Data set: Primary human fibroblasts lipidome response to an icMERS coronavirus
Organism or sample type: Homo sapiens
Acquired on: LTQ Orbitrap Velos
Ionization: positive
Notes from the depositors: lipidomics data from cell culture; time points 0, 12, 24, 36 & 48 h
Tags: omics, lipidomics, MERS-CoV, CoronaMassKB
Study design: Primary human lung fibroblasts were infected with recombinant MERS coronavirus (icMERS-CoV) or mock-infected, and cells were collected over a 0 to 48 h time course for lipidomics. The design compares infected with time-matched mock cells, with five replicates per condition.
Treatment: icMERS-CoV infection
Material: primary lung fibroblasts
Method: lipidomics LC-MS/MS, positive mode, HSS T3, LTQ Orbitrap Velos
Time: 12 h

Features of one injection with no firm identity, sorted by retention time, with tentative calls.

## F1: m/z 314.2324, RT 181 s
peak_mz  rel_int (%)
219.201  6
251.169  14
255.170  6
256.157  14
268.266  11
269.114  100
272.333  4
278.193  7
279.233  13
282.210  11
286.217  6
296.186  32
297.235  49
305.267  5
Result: Tentative composition C17H32NO4+. A better scan would help confirm this. Much of the strong signal is not assigned to this ion.

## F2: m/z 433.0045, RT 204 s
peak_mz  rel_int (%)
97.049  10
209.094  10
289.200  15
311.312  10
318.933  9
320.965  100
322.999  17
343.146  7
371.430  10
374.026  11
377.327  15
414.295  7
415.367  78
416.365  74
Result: Likely salt cluster ion: C10H15O10Na6+. A better scan would help confirm this. Estimated probability 0.85.

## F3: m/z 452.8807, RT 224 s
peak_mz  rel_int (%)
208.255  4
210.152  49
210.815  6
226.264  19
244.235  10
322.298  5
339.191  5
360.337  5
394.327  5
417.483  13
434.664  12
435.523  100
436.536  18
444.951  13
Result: Likely inorganic or metal-containing ion. A better scan would help confirm this. Estimated probability 0.76.

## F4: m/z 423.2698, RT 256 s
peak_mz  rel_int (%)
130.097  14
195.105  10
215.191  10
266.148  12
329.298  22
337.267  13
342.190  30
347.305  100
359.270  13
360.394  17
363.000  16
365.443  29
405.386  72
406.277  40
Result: Fragments with one fitting formula: 130.097 C5H12N3O+.

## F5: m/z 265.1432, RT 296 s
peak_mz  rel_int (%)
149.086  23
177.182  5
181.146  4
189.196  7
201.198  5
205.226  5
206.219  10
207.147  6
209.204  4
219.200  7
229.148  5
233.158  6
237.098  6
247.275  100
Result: The ion is C15H21O4+. A better scan would help confirm this. Much of the strong signal is not assigned to this ion.

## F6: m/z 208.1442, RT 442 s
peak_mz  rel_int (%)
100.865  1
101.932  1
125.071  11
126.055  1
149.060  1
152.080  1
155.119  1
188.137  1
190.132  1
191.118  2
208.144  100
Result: Precursor loses NH3 to 191.118. Likely formula C11H17N3O ([M+H]+, ion C11H18N3O+). Estimated probability 0.85.

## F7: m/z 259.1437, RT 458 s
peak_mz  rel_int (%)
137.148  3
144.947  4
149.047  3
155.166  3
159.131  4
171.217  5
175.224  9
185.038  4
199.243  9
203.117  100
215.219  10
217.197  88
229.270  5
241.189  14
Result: Tentative composition C15H19N2O2+. Much of the strong signal is not assigned to this ion.

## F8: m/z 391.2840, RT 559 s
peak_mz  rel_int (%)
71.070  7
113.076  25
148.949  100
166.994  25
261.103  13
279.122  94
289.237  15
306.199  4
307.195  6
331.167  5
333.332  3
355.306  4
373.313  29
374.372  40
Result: Tentative composition C24H39O4+. Much of the strong signal is not assigned to this ion.

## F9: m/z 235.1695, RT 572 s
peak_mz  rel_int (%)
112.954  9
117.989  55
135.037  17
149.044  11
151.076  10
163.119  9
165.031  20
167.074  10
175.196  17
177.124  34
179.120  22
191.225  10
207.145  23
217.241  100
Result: Tentative composition C15H23O2+. A better scan would help confirm this. Much of the strong signal is not assigned to this ion.

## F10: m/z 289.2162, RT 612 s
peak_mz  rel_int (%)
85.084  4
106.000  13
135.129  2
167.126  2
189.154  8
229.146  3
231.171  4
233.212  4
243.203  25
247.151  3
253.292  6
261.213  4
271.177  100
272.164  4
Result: The ion is C19H29O2+. A better scan would help confirm this. Much of the strong signal is not assigned to this ion.

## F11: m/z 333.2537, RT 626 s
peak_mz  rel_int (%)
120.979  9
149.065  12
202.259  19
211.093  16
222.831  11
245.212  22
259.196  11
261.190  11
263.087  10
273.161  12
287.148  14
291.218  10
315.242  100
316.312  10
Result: Likely formula C20H32N2O2 ([M+H]+, ion C20H33N2O2+).

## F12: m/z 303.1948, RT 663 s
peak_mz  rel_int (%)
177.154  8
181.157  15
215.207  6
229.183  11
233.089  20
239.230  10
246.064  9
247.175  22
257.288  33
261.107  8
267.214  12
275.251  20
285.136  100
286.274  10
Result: The ion is C19H27O3+. A better scan would help confirm this. Much of the strong signal is not assigned to this ion.

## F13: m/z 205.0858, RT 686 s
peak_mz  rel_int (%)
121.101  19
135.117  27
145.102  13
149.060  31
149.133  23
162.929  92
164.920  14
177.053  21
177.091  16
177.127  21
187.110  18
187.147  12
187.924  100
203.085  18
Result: Precursor loses CO to 177.091. Tentative composition C12H13O3+. This spectrum alone may not be enough to confirm it.

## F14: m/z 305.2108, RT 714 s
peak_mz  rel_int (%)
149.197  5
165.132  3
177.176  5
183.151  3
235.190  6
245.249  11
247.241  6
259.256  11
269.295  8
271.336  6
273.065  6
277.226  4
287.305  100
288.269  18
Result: The ion is C19H29O3+. A better scan would help confirm this. Much of the strong signal is not assigned to this ion.

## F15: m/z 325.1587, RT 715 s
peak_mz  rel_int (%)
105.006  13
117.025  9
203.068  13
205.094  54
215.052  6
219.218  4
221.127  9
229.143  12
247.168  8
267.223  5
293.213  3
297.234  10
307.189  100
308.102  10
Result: The ion is C24H21O+. A better scan would help confirm this. Much of the strong signal is not assigned to this ion.

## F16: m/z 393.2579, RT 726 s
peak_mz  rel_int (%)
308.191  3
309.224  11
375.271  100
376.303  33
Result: Tentative composition C21H34N3O4+. The selected precursor is its M+1 isotope peak.

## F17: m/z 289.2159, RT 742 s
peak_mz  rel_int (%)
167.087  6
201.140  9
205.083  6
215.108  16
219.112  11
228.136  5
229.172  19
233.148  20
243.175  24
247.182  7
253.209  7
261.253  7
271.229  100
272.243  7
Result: Precursor loses C2H6O to 243.175. Tentative composition C19H29O2+. Much of the strong signal is not assigned to this ion.

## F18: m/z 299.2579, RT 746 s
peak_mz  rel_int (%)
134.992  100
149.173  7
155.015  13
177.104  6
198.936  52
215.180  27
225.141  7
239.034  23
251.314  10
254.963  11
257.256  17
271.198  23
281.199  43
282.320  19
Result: Tentative composition C18H35O3+. Much of the strong signal is not assigned to this ion.

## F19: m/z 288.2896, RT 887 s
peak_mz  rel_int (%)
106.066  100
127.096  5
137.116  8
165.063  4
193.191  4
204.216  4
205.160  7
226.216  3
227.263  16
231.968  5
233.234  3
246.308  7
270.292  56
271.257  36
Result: Tentative composition C17H38NO2+.

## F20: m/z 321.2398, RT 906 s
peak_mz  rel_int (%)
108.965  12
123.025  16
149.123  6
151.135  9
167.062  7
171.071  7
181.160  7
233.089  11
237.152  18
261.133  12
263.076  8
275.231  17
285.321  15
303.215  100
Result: Tentative composition C18H34NaO3+. Another ion of the same compound would help confirm this. Much of the strong signal is not assigned to this ion.

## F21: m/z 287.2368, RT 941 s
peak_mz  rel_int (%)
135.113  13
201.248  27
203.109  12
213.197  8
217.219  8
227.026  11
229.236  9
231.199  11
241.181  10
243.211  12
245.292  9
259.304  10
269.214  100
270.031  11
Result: The ion is C20H31O+. A better scan would help confirm this. Much of the strong signal is not assigned to this ion.

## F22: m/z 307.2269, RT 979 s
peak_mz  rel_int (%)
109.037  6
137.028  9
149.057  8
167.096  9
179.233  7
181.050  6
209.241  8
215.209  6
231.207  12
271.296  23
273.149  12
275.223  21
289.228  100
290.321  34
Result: The ion is C19H31O3+. A better scan would help confirm this. Much of the strong signal is not assigned to this ion.

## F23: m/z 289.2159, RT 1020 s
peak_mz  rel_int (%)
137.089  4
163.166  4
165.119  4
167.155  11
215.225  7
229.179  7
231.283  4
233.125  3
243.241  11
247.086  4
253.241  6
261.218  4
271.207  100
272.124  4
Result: Tentative composition C19H29O2+.

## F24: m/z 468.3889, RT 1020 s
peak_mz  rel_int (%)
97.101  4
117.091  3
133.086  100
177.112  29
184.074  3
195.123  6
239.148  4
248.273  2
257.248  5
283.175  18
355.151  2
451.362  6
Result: [M+NH4]+ of C24H50O7; a weak lead is Hexaethylene glycol monododecyl ether, CCCCCCCCCCCCOCCOCCOCCOCCOCCOCCO or something close to it. Class: Organooxygen compounds. Estimated probability 0.52.
Structure candidates for C24H50O7 [M+NH4]+, most likely first: Hexaethylene glycol monododecyl ether, CCCCCCCCCCCCOCCOCCOCCOCCOCCOCCO, p=0.33; other, p=0.67

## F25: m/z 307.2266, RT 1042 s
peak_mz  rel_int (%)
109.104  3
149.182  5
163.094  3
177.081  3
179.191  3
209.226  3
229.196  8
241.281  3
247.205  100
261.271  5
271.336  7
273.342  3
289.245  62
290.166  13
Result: Precursor loses C2H4O2 to 247.205. Likely formula C19H30O3 ([M+H]+, ion C19H31O3+). Estimated probability 0.78.
Structure candidates for C19H30O3 [M+H]+, most likely first: CC(=O)OCCCCC1OC2CCCCC2C2=CCCCC21, p=0.39; C=C1CCC2C(C)(C(=O)OC)CCCC2(C)C1CCC(C)=O, p=0.04; COC(=O)C1(C)CCC=C2C1CCC(C)C2(C)CCC(C)=O, p=0.04; other, p=0.53

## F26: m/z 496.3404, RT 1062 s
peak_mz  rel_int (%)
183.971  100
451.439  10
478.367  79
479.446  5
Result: Tentative composition C24H51NO7P+. Much of the strong signal is not assigned to this ion.

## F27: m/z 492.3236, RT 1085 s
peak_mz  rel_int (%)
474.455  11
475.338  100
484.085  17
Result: Tentative composition C28H47NO4P+. Another ion of the same compound would help confirm this. Much of the strong signal is not assigned to this ion.

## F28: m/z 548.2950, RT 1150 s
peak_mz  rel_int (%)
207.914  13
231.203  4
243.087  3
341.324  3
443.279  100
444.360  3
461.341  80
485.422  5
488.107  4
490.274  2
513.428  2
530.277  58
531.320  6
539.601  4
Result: The ion is C24H48NNaO9P+. A better scan would help confirm this.

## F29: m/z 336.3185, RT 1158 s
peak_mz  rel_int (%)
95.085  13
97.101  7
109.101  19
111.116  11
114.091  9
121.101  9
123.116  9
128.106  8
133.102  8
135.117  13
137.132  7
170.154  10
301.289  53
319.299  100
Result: Fragments with one fitting formula: 135.117 C10H15+, 123.116 C9H15+, 111.116 C8H15+, 109.101 C8H13+, 95.085 C7H11+.
